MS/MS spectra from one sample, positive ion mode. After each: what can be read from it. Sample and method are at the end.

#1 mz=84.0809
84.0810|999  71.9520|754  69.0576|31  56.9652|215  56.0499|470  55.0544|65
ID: Composition C5H10N+; not identified further. The spectrum may be mixed. It comes off at 9.4 min. Energy setting: 32.

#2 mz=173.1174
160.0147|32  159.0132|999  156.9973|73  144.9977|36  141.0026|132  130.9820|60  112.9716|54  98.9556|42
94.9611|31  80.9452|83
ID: Composition C9H17O3+; not identified further. May be an in-source fragment. Much of the strong signal is not assigned to this ion. The spectrum may be mixed. It comes off at 9.4 min. Energy setting: 32.

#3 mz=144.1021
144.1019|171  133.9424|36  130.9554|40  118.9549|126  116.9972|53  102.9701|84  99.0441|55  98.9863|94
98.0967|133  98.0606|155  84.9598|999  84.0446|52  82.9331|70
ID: Composition C7H14NO2+; not identified further. Much of the strong signal is not assigned to this ion. The spectrum may be mixed. It comes off at 9.4 min. Energy setting: 32.

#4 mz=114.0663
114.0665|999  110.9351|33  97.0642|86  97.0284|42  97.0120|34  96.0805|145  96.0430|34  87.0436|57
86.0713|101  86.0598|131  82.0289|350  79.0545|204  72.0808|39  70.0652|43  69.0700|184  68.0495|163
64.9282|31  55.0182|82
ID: Composition C4H8N3O+; not identified further. The spectrum may be mixed. It comes off at 9.4 min. Energy setting: 32.

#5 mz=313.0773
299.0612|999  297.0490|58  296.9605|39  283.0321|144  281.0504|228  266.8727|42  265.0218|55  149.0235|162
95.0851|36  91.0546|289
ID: Small ions: 91.0546 C7H7+. Possible markers: 91.0546 (benzyl or tropylium). The spectrum may be mixed. It comes off at 9.4 min. Energy setting: 32.

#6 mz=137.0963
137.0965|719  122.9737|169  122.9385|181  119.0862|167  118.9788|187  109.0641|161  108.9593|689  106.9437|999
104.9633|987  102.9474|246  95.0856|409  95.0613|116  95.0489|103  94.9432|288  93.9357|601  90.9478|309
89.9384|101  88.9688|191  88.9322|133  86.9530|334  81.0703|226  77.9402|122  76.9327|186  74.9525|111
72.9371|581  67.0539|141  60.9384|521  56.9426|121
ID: Ion formula probably C9H13O+. Much of the strong signal is not assigned to this ion. The spectrum may be mixed. It comes off at 9.4 min. Energy setting: 32.

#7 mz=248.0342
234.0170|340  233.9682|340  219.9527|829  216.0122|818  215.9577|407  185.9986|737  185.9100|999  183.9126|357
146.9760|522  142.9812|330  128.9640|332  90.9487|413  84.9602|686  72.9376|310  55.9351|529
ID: Likely inorganic or metal-containing ion. It comes off at 9.4 min. Energy setting: 32.

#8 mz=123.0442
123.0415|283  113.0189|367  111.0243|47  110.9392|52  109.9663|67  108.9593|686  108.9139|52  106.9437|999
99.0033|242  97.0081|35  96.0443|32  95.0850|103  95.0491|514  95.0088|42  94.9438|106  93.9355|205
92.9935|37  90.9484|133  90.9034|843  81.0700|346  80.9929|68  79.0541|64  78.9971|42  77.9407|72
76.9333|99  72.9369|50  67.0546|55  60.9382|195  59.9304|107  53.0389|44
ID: Ion formula probably C7H7O2+. The call may need more than this one scan. Much of the strong signal is not assigned to this ion. The spectrum may be mixed. It comes off at 9.4 min. Energy setting: 32.

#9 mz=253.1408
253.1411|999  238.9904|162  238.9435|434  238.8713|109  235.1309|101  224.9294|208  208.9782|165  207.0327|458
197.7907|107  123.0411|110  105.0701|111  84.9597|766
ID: Likely inorganic or metal-containing ion. The spectrum may be mixed. It comes off at 9.4 min. Energy setting: 32.

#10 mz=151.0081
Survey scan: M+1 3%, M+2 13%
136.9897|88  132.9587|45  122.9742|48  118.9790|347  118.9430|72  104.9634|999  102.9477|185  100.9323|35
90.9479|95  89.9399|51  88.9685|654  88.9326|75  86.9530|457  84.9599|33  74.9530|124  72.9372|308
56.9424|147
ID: Likely inorganic or metal-containing ion. It comes off at 9.4 min. Energy setting: 32.

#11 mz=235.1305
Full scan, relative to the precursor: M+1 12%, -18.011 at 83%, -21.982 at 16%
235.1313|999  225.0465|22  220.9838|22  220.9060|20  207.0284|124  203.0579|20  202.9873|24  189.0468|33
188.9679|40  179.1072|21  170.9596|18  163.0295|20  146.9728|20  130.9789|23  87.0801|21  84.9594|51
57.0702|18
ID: Ion formula probably C12H20NaO3+. A better scan would help confirm this. It comes off at 9.4 min. Energy setting: 32.

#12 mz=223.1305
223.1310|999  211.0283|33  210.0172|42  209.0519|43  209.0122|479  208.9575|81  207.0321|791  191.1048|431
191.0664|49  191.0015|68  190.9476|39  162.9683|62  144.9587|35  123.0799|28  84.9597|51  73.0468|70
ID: Likely siloxane background ion. The spectrum may be mixed. It comes off at 9.4 min. Energy setting: 32.

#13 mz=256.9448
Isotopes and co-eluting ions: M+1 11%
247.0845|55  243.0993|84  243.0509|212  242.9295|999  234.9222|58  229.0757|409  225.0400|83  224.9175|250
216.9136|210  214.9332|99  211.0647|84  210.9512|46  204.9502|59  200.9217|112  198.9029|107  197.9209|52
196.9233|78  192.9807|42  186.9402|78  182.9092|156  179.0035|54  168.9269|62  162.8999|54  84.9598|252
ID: Likely inorganic or metal-containing ion. It comes off at 9.4 min. Energy setting: 32.

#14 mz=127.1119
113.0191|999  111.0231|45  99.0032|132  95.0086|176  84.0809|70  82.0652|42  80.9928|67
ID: Ion formula probably C8H15O+. Much of the strong signal is not assigned to this ion. The spectrum may be mixed. It comes off at 9.4 min. Energy setting: 32.

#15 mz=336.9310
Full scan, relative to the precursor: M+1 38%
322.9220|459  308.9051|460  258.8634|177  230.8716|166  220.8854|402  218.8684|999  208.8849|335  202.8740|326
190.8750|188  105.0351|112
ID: Likely inorganic or metal-containing ion. It comes off at 9.4 min. Energy setting: 32.

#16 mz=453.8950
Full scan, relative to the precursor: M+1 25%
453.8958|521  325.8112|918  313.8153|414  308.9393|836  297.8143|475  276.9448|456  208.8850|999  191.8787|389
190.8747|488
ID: Likely inorganic or metal-containing ion. It comes off at 9.4 min. Energy setting: 32.

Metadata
Organism or sample type: Homo sapiens
Mass spectrometer: Thermo Q Exactive HF-X Orbitrap
Study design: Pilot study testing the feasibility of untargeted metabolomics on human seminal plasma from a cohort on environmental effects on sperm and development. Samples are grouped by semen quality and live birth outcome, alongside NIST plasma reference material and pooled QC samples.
Material: NIST SRM 1950 blood plasma
Run type: standard
Sample: chromatography: Reversed phase; Acquity UPLC HSS T3 C18 (100 x 2.1mm, 1.8um)
Study: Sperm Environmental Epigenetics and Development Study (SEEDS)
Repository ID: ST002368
